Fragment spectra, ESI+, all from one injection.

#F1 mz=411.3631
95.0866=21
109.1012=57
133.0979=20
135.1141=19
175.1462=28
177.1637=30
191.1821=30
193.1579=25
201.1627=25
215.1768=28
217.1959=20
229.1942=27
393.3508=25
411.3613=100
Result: The ion is C29H47O+. A better scan would help confirm this. Eluted at 390 s.

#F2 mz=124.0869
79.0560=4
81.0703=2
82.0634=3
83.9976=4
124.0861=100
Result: Ion C6H10N3+, likely [M+H]+ of C6H9N3; structure open. Eluted at 514 s.

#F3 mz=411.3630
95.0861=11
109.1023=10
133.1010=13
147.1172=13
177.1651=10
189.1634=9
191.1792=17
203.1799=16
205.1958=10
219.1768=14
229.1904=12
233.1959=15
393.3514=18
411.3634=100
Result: The ion is C29H47O+. A better scan would help confirm this. Eluted at 390 s.

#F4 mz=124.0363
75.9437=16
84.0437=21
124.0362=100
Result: Likely inorganic or metal-containing ion. A better scan would help confirm this. Eluted at 437 s.

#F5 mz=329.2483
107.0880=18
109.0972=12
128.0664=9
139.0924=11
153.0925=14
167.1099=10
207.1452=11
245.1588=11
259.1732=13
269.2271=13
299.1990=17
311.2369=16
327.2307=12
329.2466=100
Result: Tentative composition C22H33O2+. Eluted at 378 s.

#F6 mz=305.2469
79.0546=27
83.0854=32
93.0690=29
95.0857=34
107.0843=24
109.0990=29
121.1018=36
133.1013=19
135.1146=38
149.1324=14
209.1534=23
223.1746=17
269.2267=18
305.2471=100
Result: The ion is C20H33O2+. Eluted at 390 s.

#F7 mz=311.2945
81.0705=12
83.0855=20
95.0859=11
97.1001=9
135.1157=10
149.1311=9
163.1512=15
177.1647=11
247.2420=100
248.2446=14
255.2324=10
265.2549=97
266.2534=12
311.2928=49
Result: The ion is C20H39O2+. A better scan would help confirm this. Eluted at 412 s.

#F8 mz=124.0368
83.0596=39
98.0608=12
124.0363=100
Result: Tentative composition C4H7NNaO2+. A better scan would help confirm this. Eluted at 476 s.

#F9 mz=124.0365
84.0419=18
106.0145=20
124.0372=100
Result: Tentative composition C4H7NNaO2+. A better scan would help confirm this. Eluted at 482 s.

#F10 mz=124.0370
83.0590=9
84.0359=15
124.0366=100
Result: Tentative composition C4H7NNaO2+. A better scan would help confirm this. Eluted at 480 s.

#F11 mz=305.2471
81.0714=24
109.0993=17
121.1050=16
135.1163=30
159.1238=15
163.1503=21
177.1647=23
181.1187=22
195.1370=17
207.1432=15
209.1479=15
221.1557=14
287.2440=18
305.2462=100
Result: The ion is C20H33O2+. Eluted at 386 s.

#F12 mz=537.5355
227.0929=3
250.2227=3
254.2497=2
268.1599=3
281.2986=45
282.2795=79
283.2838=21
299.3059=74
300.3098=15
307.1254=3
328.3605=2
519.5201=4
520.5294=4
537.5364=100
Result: Tentatively N-[2-(hexadecanoylamino)ethyl]hexadecanamide, CCCCCCCCCCCCCCCC(=O)NCCNC(=O)CCCCCCCCCCCCCCC or a related isomer (C34H68N2O2, [M+H]+). A better scan would help confirm this. Eluted at 450 s.
Structure candidates for C34H68N2O2 [M+H]+, most likely first: N-[2-(hexadecanoylamino)ethyl]hexadecanamide, CCCCCCCCCCCCCCCC(=O)NCCNC(=O)CCCCCCCCCCCCCCC 0.63; not listed 0.37
Annotated peaks: 282.2795 C18H36NO+; 299.3059 C18H39N2O+; 519.5201 C34H67N2O+; 537.5364 C34H69N2O2+ precursor

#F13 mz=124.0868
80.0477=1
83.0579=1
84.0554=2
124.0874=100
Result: The ion is C6H10N3+. A better scan would help confirm this. Eluted at 507 s.

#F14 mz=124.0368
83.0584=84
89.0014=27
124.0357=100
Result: Tentative composition C4H7NNaO2+. A better scan would help confirm this. Eluted at 476 s.

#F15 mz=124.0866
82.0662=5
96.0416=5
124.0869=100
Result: Tentative composition C6H10N3+. A better scan would help confirm this. Eluted at 507 s.

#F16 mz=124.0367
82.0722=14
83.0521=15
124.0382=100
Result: Tentative composition C4H7NNaO2+. A better scan would help confirm this. Eluted at 477 s.

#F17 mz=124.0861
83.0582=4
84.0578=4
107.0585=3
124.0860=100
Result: The ion is C6H10N3+. A better scan would help confirm this. Eluted at 509 s.

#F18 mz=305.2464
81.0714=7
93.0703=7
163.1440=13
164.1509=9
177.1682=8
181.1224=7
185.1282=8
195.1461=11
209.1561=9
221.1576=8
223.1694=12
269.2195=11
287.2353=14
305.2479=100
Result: The ion is C20H33O2+. Eluted at 385 s.

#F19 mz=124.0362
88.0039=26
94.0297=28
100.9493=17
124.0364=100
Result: Tentative composition C4H7NNaO2+. A better scan would help confirm this. Eluted at 480 s.

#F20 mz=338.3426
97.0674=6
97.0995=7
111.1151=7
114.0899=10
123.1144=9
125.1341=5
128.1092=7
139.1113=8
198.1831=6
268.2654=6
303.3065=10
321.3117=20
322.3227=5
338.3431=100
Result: Not annotated. Eluted at 469 s.

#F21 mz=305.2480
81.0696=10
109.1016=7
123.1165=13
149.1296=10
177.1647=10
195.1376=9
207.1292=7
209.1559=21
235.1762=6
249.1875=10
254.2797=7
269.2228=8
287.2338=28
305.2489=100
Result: Small ions: 123.1165 C9H15+, 109.1016 C8H13+, 81.0696 C6H9+. Eluted at 386 s.

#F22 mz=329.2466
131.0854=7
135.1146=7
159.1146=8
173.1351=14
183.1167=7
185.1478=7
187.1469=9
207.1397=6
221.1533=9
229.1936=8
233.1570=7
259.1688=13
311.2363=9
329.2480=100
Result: Tentative composition C22H33O2+. Eluted at 382 s.

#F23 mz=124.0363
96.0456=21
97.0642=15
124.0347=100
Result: Tentative composition C4H7NNaO2+. A better scan would help confirm this. Eluted at 478 s.

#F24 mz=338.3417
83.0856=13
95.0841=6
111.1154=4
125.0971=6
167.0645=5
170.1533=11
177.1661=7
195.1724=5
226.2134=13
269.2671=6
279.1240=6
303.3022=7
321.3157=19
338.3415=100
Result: The ion is C22H44NO+. Eluted at 468 s.

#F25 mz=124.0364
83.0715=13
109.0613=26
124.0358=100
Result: Tentative composition C4H7NNaO2+. A better scan would help confirm this. Eluted at 473 s.

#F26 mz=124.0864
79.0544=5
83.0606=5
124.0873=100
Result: The ion is C6H10N3+. A better scan would help confirm this. Eluted at 504 s.

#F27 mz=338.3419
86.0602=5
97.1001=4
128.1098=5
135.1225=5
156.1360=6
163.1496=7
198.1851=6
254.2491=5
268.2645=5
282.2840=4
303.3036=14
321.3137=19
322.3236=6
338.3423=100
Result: Probably FA 22:1 amide, C22H43NO, as [M+H]+. Eluted at 469 s.

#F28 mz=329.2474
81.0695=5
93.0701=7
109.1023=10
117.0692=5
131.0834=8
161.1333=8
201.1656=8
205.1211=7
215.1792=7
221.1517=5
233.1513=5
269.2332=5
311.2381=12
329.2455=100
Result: Tentative composition C22H33O2+. A better scan would help confirm this. Eluted at 381 s.

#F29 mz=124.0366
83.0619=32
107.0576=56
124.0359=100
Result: Tentative composition C4H7NNaO2+. A better scan would help confirm this. Eluted at 484 s.

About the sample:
Sample origin: Homo sapiens
Mass spectrometer: maXis
Clinical group: liver cirrhosis
Method: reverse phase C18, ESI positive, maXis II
Material: feces
Extract: methanol-water (1:1)
Dataset: twin study
MassIVE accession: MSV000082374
